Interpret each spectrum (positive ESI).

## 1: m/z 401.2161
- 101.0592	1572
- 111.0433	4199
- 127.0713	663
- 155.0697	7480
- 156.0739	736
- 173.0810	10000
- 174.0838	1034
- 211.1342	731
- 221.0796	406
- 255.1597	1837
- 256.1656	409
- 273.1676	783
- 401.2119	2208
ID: Best ion formula, uncertain: C20H33O8+. Observed at 5.5 min.
Fragment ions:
- m/z 255.1597 C14H23O4+
- m/z 211.1342 C12H19O3+
- m/z 173.0810 C8H13O4+
- m/z 155.0697 C8H11O3+
- m/z 111.0433 C6H7O2+
- m/z 101.0592 C5H9O2+

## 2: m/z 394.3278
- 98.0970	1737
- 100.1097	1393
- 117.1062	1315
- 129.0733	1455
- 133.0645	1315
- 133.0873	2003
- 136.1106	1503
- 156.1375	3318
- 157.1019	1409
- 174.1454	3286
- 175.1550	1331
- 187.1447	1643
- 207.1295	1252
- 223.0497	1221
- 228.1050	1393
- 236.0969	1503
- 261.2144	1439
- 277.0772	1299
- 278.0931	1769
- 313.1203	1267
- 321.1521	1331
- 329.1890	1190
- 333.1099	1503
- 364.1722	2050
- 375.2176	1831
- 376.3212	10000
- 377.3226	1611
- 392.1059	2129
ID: By mass alone: 157.1019 C12H13+, 98.0970 C6H12N+. Formula: undetermined. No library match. Observed at 5.6 min.

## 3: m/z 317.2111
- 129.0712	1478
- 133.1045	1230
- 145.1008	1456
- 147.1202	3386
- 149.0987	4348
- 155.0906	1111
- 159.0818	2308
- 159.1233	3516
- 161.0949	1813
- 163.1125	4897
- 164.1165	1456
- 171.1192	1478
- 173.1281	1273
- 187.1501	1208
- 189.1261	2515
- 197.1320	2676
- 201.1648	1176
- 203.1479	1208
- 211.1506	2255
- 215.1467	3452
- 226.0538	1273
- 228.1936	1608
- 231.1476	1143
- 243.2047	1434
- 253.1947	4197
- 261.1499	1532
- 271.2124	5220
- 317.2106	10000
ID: C20H29O3+; most likely C20H28O3 as [M+H]+. No structure assigned. Much of the strong signal is not assigned to this ion. Observed at 5.7 min.

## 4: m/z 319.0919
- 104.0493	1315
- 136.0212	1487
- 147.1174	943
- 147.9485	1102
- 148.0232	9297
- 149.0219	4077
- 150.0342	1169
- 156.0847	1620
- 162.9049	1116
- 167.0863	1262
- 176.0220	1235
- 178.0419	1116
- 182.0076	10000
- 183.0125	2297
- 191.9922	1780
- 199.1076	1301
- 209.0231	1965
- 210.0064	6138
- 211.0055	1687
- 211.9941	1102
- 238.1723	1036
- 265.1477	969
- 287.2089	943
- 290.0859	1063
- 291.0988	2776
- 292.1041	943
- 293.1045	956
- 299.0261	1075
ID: Mass differences fit CO to 291.0988. By mass alone: 104.0493 C7H6N+. Formula: undetermined. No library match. Observed at 5.2 min.

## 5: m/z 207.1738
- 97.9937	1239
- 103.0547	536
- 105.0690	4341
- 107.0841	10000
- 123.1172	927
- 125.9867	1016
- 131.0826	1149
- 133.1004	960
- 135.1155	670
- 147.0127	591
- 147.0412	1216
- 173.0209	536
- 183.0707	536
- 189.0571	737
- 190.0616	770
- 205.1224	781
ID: Ion formula C14H23O+; adduct and structure open. Observed at 5.2 min.

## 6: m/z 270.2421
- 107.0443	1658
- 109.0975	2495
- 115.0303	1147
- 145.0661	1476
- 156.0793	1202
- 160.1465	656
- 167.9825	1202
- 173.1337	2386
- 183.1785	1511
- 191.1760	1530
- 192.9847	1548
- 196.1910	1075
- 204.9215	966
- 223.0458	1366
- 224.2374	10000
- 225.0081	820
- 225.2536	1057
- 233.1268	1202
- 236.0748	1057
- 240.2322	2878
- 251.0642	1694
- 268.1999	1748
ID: Ion formula C16H32NO2+; adduct and structure open. Much of the strong signal is not assigned to this ion. Observed at 5.2 min.

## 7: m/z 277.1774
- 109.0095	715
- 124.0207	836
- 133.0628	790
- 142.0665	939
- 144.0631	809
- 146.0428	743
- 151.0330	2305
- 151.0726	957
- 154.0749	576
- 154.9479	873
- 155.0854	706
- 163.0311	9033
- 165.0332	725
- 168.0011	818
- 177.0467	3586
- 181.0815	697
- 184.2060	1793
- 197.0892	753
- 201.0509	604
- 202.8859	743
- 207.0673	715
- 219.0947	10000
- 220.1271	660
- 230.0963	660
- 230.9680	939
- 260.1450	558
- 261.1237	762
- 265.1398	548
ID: Formula: undetermined. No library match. Observed at 5.3 min.

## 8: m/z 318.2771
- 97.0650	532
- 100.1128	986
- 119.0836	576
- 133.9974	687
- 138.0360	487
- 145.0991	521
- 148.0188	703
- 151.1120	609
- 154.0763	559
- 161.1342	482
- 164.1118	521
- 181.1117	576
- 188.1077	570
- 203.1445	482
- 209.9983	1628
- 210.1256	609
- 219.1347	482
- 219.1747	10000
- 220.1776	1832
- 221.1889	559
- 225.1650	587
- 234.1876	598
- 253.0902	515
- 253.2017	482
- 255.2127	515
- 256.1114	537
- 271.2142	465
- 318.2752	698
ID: Best ion formula, uncertain: C21H36NO+. Observed at 5.3 min.
Fragment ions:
- m/z 255.2127 C19H27+
- m/z 221.1889 C15H25O+
- m/z 219.1747 C15H23O+
- m/z 203.1445 C14H19O+
- m/z 151.1120 C10H15O+
- m/z 100.1128 C6H14N+
- m/z 97.0650 C6H9O+

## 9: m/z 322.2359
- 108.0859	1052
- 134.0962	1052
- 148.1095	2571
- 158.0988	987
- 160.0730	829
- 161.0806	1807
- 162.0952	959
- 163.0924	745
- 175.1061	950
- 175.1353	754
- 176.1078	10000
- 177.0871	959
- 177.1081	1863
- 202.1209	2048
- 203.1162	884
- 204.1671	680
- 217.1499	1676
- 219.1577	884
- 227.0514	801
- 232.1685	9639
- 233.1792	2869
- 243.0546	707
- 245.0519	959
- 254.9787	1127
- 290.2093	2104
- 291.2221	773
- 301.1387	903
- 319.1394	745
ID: Best ion formula, uncertain: C19H32NO3+. Observed at 5.3 min.
Fragment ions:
- m/z 233.1792 C15H23NO+•
- m/z 232.1685 C15H22NO+
- m/z 176.1078 C11H14NO+
- m/z 134.0962 C9H12N+

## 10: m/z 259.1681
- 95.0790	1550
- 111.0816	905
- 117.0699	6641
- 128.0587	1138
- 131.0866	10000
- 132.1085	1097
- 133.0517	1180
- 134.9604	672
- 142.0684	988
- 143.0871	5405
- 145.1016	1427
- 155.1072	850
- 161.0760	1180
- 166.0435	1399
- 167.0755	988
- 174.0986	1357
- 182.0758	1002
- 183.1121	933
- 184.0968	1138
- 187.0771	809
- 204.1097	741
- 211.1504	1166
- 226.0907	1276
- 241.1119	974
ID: C17H23O2+; most likely C17H22O2 as [M+H]+. No structure assigned. Observed at 5.8 min.

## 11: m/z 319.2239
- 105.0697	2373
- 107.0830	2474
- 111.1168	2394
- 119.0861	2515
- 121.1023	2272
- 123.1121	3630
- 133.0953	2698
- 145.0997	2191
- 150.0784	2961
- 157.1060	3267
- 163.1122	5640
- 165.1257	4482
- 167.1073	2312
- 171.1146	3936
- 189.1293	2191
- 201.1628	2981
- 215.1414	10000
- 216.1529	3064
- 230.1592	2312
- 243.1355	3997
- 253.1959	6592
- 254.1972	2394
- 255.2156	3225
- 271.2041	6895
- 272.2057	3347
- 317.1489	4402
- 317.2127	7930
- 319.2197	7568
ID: By mass alone: 121.1023 C9H13+, 119.0861 C9H11+, 111.1168 C8H15+, 105.0697 C8H9+. Formula: undetermined. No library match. Observed at 5.7 min.

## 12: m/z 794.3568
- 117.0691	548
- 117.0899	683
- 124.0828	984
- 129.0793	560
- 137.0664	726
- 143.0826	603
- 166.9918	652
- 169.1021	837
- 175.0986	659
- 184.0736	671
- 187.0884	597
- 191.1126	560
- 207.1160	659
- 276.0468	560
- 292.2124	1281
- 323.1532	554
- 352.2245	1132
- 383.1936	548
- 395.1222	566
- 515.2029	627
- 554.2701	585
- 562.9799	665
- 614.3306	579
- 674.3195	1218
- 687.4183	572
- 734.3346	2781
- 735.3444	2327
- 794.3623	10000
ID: Mass differences fit C2H4O2 to 734.3346. By mass alone: 169.1021 C13H13+. Formula: undetermined. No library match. Observed at 5.7 min.

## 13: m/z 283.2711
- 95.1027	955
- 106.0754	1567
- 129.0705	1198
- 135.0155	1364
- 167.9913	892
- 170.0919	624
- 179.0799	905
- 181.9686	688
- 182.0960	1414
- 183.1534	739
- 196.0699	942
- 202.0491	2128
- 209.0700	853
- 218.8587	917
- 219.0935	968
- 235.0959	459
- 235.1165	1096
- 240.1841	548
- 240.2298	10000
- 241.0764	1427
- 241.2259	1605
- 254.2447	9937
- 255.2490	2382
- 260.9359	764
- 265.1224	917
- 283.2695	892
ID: Mass differences fit C3H6 to 241.2259. Formula: undetermined. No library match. Observed at 5.0 min.

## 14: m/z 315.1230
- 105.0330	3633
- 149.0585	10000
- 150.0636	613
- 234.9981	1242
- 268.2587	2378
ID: Tentatively Diethylene glycol dibenzoate, O=C(OCCOCCOC(=O)c1ccccc1)c1ccccc1 (C18H18O5, [M+H]+). Observed at 5.6 min.

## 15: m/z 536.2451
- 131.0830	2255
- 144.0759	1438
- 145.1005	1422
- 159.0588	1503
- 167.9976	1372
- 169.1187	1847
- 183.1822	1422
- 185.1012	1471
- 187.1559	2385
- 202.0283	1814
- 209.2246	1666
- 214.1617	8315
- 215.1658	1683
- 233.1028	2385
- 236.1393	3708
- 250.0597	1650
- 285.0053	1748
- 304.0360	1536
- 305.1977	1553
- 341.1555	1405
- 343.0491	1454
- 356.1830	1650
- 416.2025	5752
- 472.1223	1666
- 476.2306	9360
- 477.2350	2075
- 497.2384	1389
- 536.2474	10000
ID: Mass differences fit C6H12O6 to 356.1830. By mass alone: 144.0759 C5H10N3O2+. Formula: undetermined. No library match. Observed at 5.3 min.

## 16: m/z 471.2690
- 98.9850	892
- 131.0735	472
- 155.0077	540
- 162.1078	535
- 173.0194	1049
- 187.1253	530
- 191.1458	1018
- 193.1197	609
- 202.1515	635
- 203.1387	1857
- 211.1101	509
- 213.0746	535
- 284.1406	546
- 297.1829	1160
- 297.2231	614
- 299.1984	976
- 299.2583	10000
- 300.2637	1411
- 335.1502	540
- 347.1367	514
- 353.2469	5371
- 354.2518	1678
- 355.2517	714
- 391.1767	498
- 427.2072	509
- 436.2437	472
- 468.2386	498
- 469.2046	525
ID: A weak lead: LPG 15:0, C21H43O9P, [M+H]+. A better scan would help confirm this. Observed at 5.7 min.
Fragment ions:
- m/z 427.2072 C18H36O9P+
- m/z 353.2469 C17H38O5P+
- m/z 299.2583 C18H35O3+
- m/z 299.1984 C13H32O5P+
- m/z 297.1829 C13H30O5P+
- m/z 213.0746 C10H13O5+
- m/z 211.1101 C8H20O4P+
- m/z 98.9850 H4O4P+

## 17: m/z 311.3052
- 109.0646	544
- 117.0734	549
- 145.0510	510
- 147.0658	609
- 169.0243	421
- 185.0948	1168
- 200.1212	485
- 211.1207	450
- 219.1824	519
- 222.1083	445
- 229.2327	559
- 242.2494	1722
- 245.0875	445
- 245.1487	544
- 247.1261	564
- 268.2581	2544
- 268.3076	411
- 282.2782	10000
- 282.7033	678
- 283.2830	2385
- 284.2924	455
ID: C19H39N2O+; most likely C19H38N2O as [M+H]+. No structure assigned. Observed at 5.7 min.
Fragment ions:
- m/z 282.2782 C18H36NO+
- m/z 242.2494 C15H32NO+
- m/z 109.0646 C7H9O+

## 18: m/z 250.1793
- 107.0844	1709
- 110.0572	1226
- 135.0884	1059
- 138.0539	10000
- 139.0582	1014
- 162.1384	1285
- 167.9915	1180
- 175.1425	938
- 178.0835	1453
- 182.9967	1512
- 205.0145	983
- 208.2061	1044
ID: Ranked ion formulas (unconfirmed): C15H24NO2+ (score 0.22, explains 29%). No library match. Observed at 5.2 min.

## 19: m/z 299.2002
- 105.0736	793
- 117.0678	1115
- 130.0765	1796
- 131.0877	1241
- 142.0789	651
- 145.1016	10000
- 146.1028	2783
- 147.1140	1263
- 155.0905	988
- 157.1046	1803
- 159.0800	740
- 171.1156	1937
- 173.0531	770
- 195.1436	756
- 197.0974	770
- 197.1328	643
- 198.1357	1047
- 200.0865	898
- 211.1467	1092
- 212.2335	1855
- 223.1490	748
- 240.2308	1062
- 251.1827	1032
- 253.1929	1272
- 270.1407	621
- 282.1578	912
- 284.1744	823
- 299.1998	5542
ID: Ion formula C20H27O2+; adduct and structure open. Observed at 5.1 min.

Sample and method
Source: Trachymyrmex septentrionalis fungus garden (with Leucoagaricus fungus)
Acquired on: maXis
Study design: Fungus gardens of the ant Trachymyrmex septentrionalis were collected from colonies at several sites and extracted with dichloromethane-methanol. The study is a survey of fungus garden chemistry by LC-MS/MS, with solvent blanks and standard mixes as controls.
Sample: health: healthy; setting: North Carolina (colony collection site); material: fungus garden; method: UPLC C18 reversed phase, maXis Q-TOF, ESI positive; latitude and longitude as deposited: 34.92 N, 79.35 W; extract: dichloromethane-methanol 2:1
Data set: Fungus-growing T. septentrionalis Gardens Extracts LC-MS/MS
Accession: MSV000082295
